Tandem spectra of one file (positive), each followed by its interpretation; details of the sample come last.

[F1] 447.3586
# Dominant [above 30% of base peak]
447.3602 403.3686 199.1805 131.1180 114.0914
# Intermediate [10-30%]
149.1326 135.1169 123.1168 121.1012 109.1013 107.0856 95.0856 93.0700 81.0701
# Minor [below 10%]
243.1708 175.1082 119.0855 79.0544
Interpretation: Likely formula C27H46N2O3 ([M+H]+, ion C27H47N2O3+). Retention time: 9.5 min.
Fragment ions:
79.0544: C6H7+
81.0701: C6H9+
93.0700: C7H9+
95.0856: C7H11+
107.0856: C8H11+
109.1013: C8H13+
114.0914: C6H12NO+
119.0855: C9H11+
121.1012: C9H13+
123.1168: C9H15+
131.1180: C6H15N2O+
135.1169: C10H15+
149.1326: C11H17+
175.1082: C7H15N2O3+
199.1805: C11H23N2O+
243.1708: C12H23N2O3+
403.3686: C26H47N2O+ loss of CO2
447.3602: C27H47N2O3+ (precursor)

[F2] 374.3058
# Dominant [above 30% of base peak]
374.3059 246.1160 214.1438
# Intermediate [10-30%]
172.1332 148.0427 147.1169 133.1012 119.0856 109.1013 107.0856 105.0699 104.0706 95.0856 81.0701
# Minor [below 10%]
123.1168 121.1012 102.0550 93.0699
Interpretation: Best ion formula, uncertain: C24H40NO2+. A better scan would help confirm this. Retention time: 9.5 min.
Fragment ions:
81.0701: C6H9+
93.0699: C7H9+
95.0856: C7H11+
102.0550: C4H8NO2+
104.0706: C4H10NO2+
105.0699: C8H9+
107.0856: C8H11+
109.1013: C8H13+
119.0856: C9H11+
121.1012: C9H13+
123.1168: C9H15+
133.1012: C10H13+
147.1169: C11H15+
172.1332: C9H18NO2+
374.3059: C24H40NO2+ (precursor)

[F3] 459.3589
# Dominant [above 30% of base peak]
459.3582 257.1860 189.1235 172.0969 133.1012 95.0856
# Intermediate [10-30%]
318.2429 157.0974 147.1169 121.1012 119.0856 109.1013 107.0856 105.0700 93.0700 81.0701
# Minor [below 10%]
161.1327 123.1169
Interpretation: Best ion formula, uncertain: C28H47N2O3+. This ion alone may not settle the call. Retention time: 9.6 min.
Fragment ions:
81.0701: C6H9+
93.0700: C7H9+
95.0856: C7H11+
105.0700: C8H9+
107.0856: C8H11+
109.1013: C8H13+
119.0856: C9H11+
121.1012: C9H13+
123.1169: C9H15+
133.1012: C10H13+
147.1169: C11H15+
157.0974: C7H13N2O2+
161.1327: C12H17+
172.0969: C8H14NO3+
189.1235: C8H17N2O3+
257.1860: C13H25N2O3+
318.2429: C20H32NO2+
459.3582: C28H47N2O3+ (precursor)

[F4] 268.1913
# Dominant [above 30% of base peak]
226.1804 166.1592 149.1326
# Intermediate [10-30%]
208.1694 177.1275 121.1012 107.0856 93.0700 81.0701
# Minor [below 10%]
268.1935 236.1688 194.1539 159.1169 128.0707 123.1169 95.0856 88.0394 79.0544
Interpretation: Likely formula C15H25NO3 ([M+H]+, ion C15H26NO3+). Retention time: 9.6 min.
Fragment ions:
79.0544: C6H7+
81.0701: C6H9+
88.0394: C3H6NO2+
93.0700: C7H9+
95.0856: C7H11+
107.0856: C8H11+
121.1012: C9H13+
123.1169: C9H15+
128.0707: C6H10NO2+
149.1326: C11H17+
159.1169: C12H15+
166.1592: C11H20N+
177.1275: C12H17O+ loss of C3H9NO2
194.1539: C12H20NO+ loss of C3H6O2
208.1694: C13H22NO+ loss of C2H4O2
226.1804: C13H24NO2+ loss of C2H2O
268.1935: C15H26NO3+ (precursor)

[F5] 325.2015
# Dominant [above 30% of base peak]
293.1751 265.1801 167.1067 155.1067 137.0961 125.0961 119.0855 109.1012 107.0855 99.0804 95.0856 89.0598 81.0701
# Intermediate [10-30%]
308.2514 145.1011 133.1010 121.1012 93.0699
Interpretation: Likely formula C18H28O5 ([M+H]+, ion C18H29O5+). Retention time: 9.6 min.
Fragment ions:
81.0701: C6H9+
93.0699: C7H9+
95.0856: C7H11+
99.0804: C6H11O+
107.0855: C8H11+
109.1012: C8H13+
119.0855: C9H11+
121.1012: C9H13+
125.0961: C8H13O+
133.1010: C10H13+
137.0961: C9H13O+
145.1011: C11H13+
155.1067: C9H15O2+
167.1067: C10H15O2+
265.1801: C16H25O3+ loss of C2H4O2
293.1751: C17H25O4+ loss of CH4O

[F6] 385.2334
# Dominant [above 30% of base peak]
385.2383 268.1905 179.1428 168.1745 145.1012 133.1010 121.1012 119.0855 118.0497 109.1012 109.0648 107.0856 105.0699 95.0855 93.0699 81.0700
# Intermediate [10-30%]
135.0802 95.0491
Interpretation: Formula candidates: C19H33N2O6+ (100% of fragment height). The first would be C19H32N2O6 as [M+H]+. Assuming C19H33N2O6+: fragment formulas: 268.1905 C15H26NO3+, 179.1428 C12H19O+, 168.1745 C11H22N+, 145.1012 C11H13+, 135.0802 C9H11O+, 133.1010 C10H13+, 121.1012 C9H13+, 119.0855 C9H11+, 118.0497 C4H8NO3+, 109.1012 C8H13+, 109.0648 C7H9O+, 107.0856 C8H11+, 105.0699 C8H9+, 95.0855 C7H11+, 95.0491 C6H7O+, 93.0699 C7H9+, 81.0700 C6H9+. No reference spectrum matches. Retention time: 9.7 min.

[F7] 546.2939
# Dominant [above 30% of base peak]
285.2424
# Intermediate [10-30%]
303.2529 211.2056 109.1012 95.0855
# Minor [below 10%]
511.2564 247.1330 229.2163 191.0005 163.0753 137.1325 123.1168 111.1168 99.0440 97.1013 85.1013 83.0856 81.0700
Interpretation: A weak lead: SQMG 14:0, C23H44O11S, [M+NH4]+. Retention time: 9.7 min.
Fragment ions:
81.0700: C6H9+
85.1013: C6H13+
95.0855: C7H11+
97.1013: C7H13+
109.1012: C8H13+
111.1168: C8H15+
123.1168: C9H15+
211.2056: C14H27O+
229.2163: C14H29O2+
285.2424: C17H33O3+
303.2529: C17H35O4+

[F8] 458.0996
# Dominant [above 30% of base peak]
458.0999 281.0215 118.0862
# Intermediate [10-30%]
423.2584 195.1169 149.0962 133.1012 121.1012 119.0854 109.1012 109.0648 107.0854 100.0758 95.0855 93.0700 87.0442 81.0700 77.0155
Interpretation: Small ions: 149.0962 C10H13O+, 133.1012 C10H13+, 121.1012 C9H13+, 119.0854 C9H11+, 118.0862 C5H12NO2+, 109.1012 C8H13+, 109.0648 C7H9O+, 107.0854 C8H11+, 100.0758 C5H10NO+, 95.0855 C7H11+, 93.0700 C7H9+, 87.0442 C4H7O2+, 81.0700 C6H9+. No formula scored well. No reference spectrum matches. Retention time: 9.7 min.

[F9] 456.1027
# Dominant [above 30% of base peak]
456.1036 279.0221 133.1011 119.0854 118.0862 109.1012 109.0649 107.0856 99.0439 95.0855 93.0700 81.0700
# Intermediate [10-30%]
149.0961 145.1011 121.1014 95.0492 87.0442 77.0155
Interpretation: Small ions: 149.0961 C10H13O+, 145.1011 C11H13+, 133.1011 C10H13+, 121.1014 C9H13+, 119.0854 C9H11+, 118.0862 C5H12NO2+, 109.1012 C8H13+, 109.0649 C7H9O+, 107.0856 C8H11+, 99.0439 C5H7O2+, 95.0855 C7H11+, 95.0492 C6H7O+, 93.0700 C7H9+, 87.0442 C4H7O2+, 81.0700 C6H9+. Formula candidates: C17H24NNaO10P+ (100% of fragment height). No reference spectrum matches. Retention time: 9.7 min.

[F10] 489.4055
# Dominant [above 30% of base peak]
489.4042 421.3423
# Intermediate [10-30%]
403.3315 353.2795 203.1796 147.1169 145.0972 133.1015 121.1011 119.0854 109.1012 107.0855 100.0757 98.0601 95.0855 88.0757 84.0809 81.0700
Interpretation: Best ion formula, uncertain: C30H53N2O3+. Retention time: 9.8 min.
Fragment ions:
81.0700: C6H9+
84.0809: C5H10N+
88.0757: C4H10NO+
95.0855: C7H11+
98.0601: C5H8NO+
100.0757: C5H10NO+
107.0855: C8H11+
109.1012: C8H13+
119.0854: C9H11+
121.1011: C9H13+
133.1015: C10H13+
145.0972: C6H13N2O2+
147.1169: C11H15+
203.1796: C15H23+
353.2795: C20H37N2O3+
403.3315: C25H43N2O2+ loss of C5H10O
421.3423: C25H45N2O3+ loss of C5H8
489.4042: C30H53N2O3+ (precursor)

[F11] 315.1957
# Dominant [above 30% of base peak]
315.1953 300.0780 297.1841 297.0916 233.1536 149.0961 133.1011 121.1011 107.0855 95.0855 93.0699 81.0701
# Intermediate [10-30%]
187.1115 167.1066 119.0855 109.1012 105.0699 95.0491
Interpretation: Ion formula C20H27O3+; adduct and structure open. Retention time: 9.8 min.
Fragment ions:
81.0701: C6H9+
93.0699: C7H9+
95.0491: C6H7O+
95.0855: C7H11+
105.0699: C8H9+
107.0855: C8H11+
109.1012: C8H13+
119.0855: C9H11+
121.1011: C9H13+
133.1011: C10H13+
149.0961: C10H13O+
167.1066: C10H15O2+
187.1115: C13H15O+
233.1536: C15H21O2+ loss of C5H6O
297.1841: C20H25O2+ loss of H2O
315.1953: C20H27O3+ (precursor)
Ranked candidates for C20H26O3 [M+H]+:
16% 4-Oxoretinoic acid, CC(C=CC1=C(C)C(=O)CCC1(C)C)=CC=CC(C)=CC(=O)O
84% other

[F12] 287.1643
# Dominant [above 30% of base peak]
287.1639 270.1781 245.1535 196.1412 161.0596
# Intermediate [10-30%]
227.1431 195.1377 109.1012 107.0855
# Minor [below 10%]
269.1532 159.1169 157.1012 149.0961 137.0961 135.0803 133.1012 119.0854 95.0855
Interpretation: Ion formula C18H23O3+; adduct and structure open. Retention time: 9.8 min.
Fragment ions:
95.0855: C7H11+
107.0855: C8H11+
109.1012: C8H13+
119.0854: C9H11+
133.1012: C10H13+
135.0803: C9H11O+
137.0961: C9H13O+
149.0961: C10H13O+
157.1012: C12H13+
159.1169: C12H15+
161.0596: C10H9O2+
195.1377: C12H19O2+ loss of C6H4O
227.1431: C16H19O+ loss of C2H4O2
245.1535: C16H21O2+ loss of C2H2O
269.1532: C18H21O2+ loss of H2O
287.1639: C18H23O3+ (precursor)

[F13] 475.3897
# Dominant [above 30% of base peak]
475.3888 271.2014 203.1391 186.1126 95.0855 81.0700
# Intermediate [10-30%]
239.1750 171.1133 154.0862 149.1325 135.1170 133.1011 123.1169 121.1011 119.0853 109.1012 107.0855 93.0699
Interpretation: Best ion formula, uncertain: C29H51N2O3+. Retention time: 9.8 min.
Fragment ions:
81.0700: C6H9+
93.0699: C7H9+
95.0855: C7H11+
107.0855: C8H11+
109.1012: C8H13+
119.0853: C9H11+
121.1011: C9H13+
123.1169: C9H15+
133.1011: C10H13+
135.1170: C10H15+
149.1325: C11H17+
154.0862: C8H12NO2+
171.1133: C8H15N2O2+
186.1126: C9H16NO3+
203.1391: C9H19N2O3+
239.1750: C13H23N2O2+
271.2014: C14H27N2O3+
475.3888: C29H51N2O3+ (precursor)

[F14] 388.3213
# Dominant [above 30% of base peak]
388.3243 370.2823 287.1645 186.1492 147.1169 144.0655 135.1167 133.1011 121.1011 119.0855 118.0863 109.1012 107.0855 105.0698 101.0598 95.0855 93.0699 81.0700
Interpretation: Small ions: 147.1169 C11H15+, 144.0655 C6H10NO3+, 135.1167 C10H15+, 133.1011 C10H13+, 121.1011 C9H13+, 119.0855 C9H11+, 118.0863 C5H12NO2+, 109.1012 C8H13+, 107.0855 C8H11+, 105.0698 C8H9+, 101.0598 C5H9O2+, 95.0855 C7H11+, 93.0699 C7H9+, 81.0700 C6H9+. No formula scored well. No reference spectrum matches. Retention time: 9.9 min.

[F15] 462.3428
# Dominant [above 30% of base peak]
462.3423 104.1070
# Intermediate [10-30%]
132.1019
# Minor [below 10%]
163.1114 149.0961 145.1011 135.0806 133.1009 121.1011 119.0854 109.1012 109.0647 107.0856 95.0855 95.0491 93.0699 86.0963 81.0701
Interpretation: Tentatively LDGCC 14:0, CCCCCCCCCCCCCC(=O)OCC(O)COC(OCC[N+](C)(C)C)C(=O)[O-] or a related isomer (C24H47NO7, [M+H]+). Retention time: 9.9 min.
Fragment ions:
81.0701: C6H9+
86.0963: C5H12N+
93.0699: C7H9+
95.0491: C6H7O+
95.0855: C7H11+
104.1070: C5H14NO+
107.0856: C8H11+
109.0647: C7H9O+
109.1012: C8H13+
119.0854: C9H11+
121.1011: C9H13+
132.1019: C6H14NO2+
133.1009: C10H13+
135.0806: C9H11O+
145.1011: C11H13+
462.3423: C24H48NO7+ (precursor)
Ranked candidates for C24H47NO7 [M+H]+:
43% LDGCC 14:0, CCCCCCCCCCCCCC(=O)OCC(O)COC(OCC[N+](C)(C)C)C(=O)[O-]
57% other

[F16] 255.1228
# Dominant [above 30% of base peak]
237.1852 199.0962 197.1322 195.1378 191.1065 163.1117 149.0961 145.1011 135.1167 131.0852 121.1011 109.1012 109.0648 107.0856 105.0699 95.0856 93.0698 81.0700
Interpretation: Best ion formula, uncertain: C13H19O5+. Retention time: 9.9 min.
Fragment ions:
81.0700: C6H9+
93.0698: C7H9+
95.0856: C7H11+
105.0699: C8H9+
107.0856: C8H11+
109.0648: C7H9O+
109.1012: C8H13+
121.1011: C9H13+
131.0852: C10H11+
135.1167: C10H15+
145.1011: C11H13+
149.0961: C10H13O+
163.1117: C11H15O+ loss of C2H4O4
191.1065: C12H15O2+ loss of CH2O2 + H2O
199.0962: C10H15O4+ loss of C3H4O

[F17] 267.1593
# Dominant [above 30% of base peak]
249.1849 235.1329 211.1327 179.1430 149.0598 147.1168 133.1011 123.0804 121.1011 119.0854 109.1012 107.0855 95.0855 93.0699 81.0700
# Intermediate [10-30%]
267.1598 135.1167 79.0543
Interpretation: Ion formula C15H23O4+; adduct and structure open. Retention time: 10.0 min.
Fragment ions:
79.0543: C6H7+
81.0700: C6H9+
93.0699: C7H9+
95.0855: C7H11+
107.0855: C8H11+
109.1012: C8H13+
119.0854: C9H11+
121.1011: C9H13+
123.0804: C8H11O+
133.1011: C10H13+
135.1167: C10H15+
147.1168: C11H15+
149.0598: C9H9O2+
179.1430: C12H19O+ loss of C3H4O3
211.1327: C12H19O3+ loss of C3H4O
235.1329: C14H19O3+ loss of CH4O
267.1598: C15H23O4+ (precursor)

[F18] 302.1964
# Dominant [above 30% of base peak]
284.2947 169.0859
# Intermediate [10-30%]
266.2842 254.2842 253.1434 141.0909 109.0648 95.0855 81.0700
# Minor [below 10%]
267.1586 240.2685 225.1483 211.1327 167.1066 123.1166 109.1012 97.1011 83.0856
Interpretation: Likely formula C15H24O5 ([M+NH4]+, ion C15H28NO5+). Retention time: 10.0 min.
Fragment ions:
81.0700: C6H9+
83.0856: C6H11+
95.0855: C7H11+
97.1011: C7H13+
109.0648: C7H9O+
109.1012: C8H13+
141.0909: C8H13O2+
167.1066: C10H15O2+
169.0859: C9H13O3+
211.1327: C12H19O3+ loss of C3H9NO2
225.1483: C13H21O3+ loss of C2H7NO2
253.1434: C14H21O4+ loss of CH7NO
267.1586: C15H23O4+ loss of H2O + NH3

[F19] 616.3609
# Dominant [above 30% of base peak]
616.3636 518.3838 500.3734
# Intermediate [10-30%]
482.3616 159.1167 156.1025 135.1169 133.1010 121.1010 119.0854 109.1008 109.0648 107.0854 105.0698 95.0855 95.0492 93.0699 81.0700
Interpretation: Mass differences fit H3PO4 to 518.3838. Formula candidates: C31H55NO9P+ (89% of fragment height). The first would be C31H54NO9P as [M+H]+. Assuming C31H55NO9P+: fragment formulas: 518.3838 C31H52NO5+, 159.1167 C12H15+, 156.1025 C8H14NO2+, 135.1169 C10H15+, 133.1010 C10H13+, 121.1010 C9H13+, 119.0854 C9H11+, 109.1008 C8H13+, 109.0648 C7H9O+, 107.0854 C8H11+, 105.0698 C8H9+, 95.0855 C7H11+, 95.0492 C6H7O+, 93.0699 C7H9+, 81.0700 C6H9+. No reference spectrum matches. Retention time: 10.0 min.

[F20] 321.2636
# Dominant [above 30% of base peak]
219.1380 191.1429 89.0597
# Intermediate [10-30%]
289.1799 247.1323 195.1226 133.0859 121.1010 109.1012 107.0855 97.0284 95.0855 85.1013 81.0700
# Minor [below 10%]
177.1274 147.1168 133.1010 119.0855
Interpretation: Likely formula C17H36O5 ([M+H]+, ion C17H37O5+). A better scan would help confirm this. Retention time: 10.0 min.
Fragment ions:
81.0700: C6H9+
85.1013: C6H13+
95.0855: C7H11+
97.0284: C5H5O2+
107.0855: C8H11+
109.1012: C8H13+
119.0855: C9H11+
121.1010: C9H13+
133.1010: C10H13+
147.1168: C11H15+
195.1226: C8H19O5+
Ranked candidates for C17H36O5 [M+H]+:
18% 2-[2-[2-(2-nonoxyethoxy)ethoxy]ethoxy]ethanol, CCCCCCCCCOCCOCCOCCOCCO
82% other

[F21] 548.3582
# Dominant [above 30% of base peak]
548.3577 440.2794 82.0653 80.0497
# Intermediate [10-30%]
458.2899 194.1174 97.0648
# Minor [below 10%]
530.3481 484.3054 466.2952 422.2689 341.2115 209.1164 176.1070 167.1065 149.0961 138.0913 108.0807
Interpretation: Best ion formula, uncertain: C31H50NO7+. Retention time: 10.1 min.
Fragment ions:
80.0497: C5H6N+
82.0653: C5H8N+
97.0648: C6H9O+
108.0807: C7H10N+
138.0913: C8H12NO+
149.0961: C10H13O+
167.1065: C10H15O2+
176.1070: C11H14NO+
194.1174: C11H16NO2+
458.2899: C27H40NO5+ loss of C4H10O2
484.3054: C29H42NO5+ loss of C2H8O2
530.3481: C31H48NO6+ loss of H2O
548.3577: C31H50NO7+ (precursor)

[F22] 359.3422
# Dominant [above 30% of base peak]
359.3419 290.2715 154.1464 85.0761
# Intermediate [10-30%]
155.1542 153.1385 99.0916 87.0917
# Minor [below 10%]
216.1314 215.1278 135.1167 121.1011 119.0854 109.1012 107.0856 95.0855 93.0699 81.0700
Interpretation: Likely formula C24H42N2 ([M+H]+, ion C24H43N2+). Retention time: 10.1 min.
Fragment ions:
81.0700: C6H9+
85.0761: C4H9N2+
87.0917: C4H11N2+
93.0699: C7H9+
95.0855: C7H11+
99.0916: C5H11N2+
107.0856: C8H11+
109.1012: C8H13+
121.1011: C9H13+
135.1167: C10H15+
153.1385: C9H17N2+
155.1542: C9H19N2+
290.2715: C19H34N2+•
359.3419: C24H43N2+ (precursor)
Ranked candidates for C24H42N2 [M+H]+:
10% CC(C)=CCCC(C)=CCCC(C)=CCN1CCN(CC=C(C)C)CC1 (in silico)
90% other

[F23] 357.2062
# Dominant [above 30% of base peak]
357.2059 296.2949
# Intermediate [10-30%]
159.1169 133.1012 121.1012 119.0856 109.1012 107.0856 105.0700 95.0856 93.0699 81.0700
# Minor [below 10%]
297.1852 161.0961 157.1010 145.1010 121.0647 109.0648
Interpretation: Ion formula C22H29O4+; adduct and structure open. Retention time: 10.2 min.
Fragment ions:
81.0700: C6H9+
93.0699: C7H9+
95.0856: C7H11+
105.0700: C8H9+
107.0856: C8H11+
109.0648: C7H9O+
109.1012: C8H13+
119.0856: C9H11+
121.0647: C8H9O+
121.1012: C9H13+
133.1012: C10H13+
145.1010: C11H13+
157.1010: C12H13+
159.1169: C12H15+
161.0961: C11H13O+
297.1852: C20H25O2+ loss of C2H4O2
357.2059: C22H29O4+ (precursor)

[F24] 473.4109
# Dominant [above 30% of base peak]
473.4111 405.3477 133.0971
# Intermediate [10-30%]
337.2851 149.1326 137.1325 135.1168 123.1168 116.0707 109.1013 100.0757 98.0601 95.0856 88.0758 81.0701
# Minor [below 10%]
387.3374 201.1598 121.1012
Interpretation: Likely formula C30H52N2O2 ([M+H]+, ion C30H53N2O2+). Retention time: 10.2 min.
Fragment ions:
81.0701: C6H9+
88.0758: C4H10NO+
95.0856: C7H11+
98.0601: C5H8NO+
100.0757: C5H10NO+
109.1013: C8H13+
116.0707: C5H10NO2+
121.1012: C9H13+
123.1168: C9H15+
133.0971: C5H13N2O2+
135.1168: C10H15+
137.1325: C10H17+
149.1326: C11H17+
201.1598: C10H21N2O2+
337.2851: C20H37N2O2+
387.3374: C25H43N2O+ loss of C5H10O
405.3477: C25H45N2O2+ loss of C5H8
473.4111: C30H53N2O2+ (precursor)

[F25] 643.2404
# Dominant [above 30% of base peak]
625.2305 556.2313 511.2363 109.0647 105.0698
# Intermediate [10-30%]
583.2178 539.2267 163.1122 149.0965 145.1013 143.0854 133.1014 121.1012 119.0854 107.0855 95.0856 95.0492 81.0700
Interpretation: Best ion formula, uncertain: C34H35N4O9+. A better scan would help confirm this. Retention time: 10.3 min.
Fragment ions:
81.0700: C6H9+
95.0492: C6H7O+
95.0856: C7H11+
105.0698: C8H9+
107.0855: C8H11+
109.0647: C7H9O+
119.0854: C9H11+
121.1012: C9H13+
133.1014: C10H13+
143.0854: C11H11+
145.1013: C11H13+
149.0965: C10H13O+
163.1122: C11H15O+
511.2363: C32H33NO5+•
583.2178: C32H31N4O7+ loss of C2H4O2
625.2305: C34H33N4O8+ loss of H2O

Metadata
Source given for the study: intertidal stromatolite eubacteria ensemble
Instrument: Q Exactive
Material: pool water (dissolved organic matter)
Extract: methanol (100%)
Method: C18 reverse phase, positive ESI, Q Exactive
Site: S9
Setting: marine water
Study: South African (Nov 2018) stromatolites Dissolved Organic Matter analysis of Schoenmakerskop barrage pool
